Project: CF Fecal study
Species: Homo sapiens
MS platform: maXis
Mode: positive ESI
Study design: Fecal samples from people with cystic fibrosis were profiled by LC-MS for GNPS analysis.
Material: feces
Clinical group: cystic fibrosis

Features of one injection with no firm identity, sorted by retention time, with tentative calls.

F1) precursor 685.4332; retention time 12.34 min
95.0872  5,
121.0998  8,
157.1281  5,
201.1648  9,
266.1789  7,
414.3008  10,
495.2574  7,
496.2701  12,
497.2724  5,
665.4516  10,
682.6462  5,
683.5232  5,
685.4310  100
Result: Tentatively Tris(2,4-di-tert-butylphenyl)phosphate, CC(C)(C)c1ccc(OP(=O)(Oc2ccc(C(C)(C)C)cc2C(C)(C)C)Oc2ccc(C(C)(C)C)cc2C(C)(C)C)c(C(C)(C)C)c1 or a related isomer (C42H63O4P, [M+Na]+). Another ion of the same compound would help confirm this. Estimated probability 0.51.
Assigned peaks: 201.1648 = C15H21+ | 496.2701 = C28H42NaO4P+• | 685.4310 = C42H63NaO4P+ precursor

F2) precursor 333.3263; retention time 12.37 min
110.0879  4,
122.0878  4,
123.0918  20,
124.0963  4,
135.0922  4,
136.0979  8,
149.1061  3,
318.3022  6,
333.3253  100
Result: Tentative composition C22H41N2+. A better scan would help confirm this. Estimated probability 0.88.
Structure candidates for C22H40N2 [M+H]+, most likely first: 2,6-dimethyl-N-pentadecylpyridin-4-amine, CCCCCCCCCCCCCCCNc1cc(C)nc(C)c1 9% | 2-(4-butyl-3-propyloctyl)-5-propylpyrimidine, CCCCC(CCCC)C(CCC)CCc1ncc(CCC)cn1 4% | other 87%
Assigned peaks: 123.0918 = C7H11N2+ | 135.0922 = C8H11N2+ | 318.3022 = C21H38N2+• | 333.3253 = C22H41N2+ precursor

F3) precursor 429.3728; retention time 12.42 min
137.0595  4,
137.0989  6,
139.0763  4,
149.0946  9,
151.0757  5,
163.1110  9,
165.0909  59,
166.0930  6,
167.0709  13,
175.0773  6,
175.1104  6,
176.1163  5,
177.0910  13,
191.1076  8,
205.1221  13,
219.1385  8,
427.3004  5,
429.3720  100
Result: Tentative composition C29H49O2+. Estimated probability 0.58.
Structure candidates, most likely first: Cc1c(C)c2c(c(C)c1O)C=CC(C)(CCCC(C)CCCC(C)CCCC(C)C)O2 as [M+H]+ 30% | Tocopherylquinone, CC1=C(C)C(=O)C(CCC(C)(O)CCCC(C)CCCC(C)CCCC(C)C)=C(C)C1=O as [M+H-H2O]+ 7% | other 63%
Assigned peaks: 137.0595 = C8H9O2+ | 139.0763 = C8H11O2+ | 151.0757 = C9H11O2+ | 163.1110 = C11H15O+ | 165.0909 = C10H13O2+ | 177.0910 = C11H13O2+ | 191.1076 = C12H15O2+ | 205.1221 = C13H17O2+ | 219.1385 = C14H19O2+ | 429.3720 = C29H49O2+ precursor
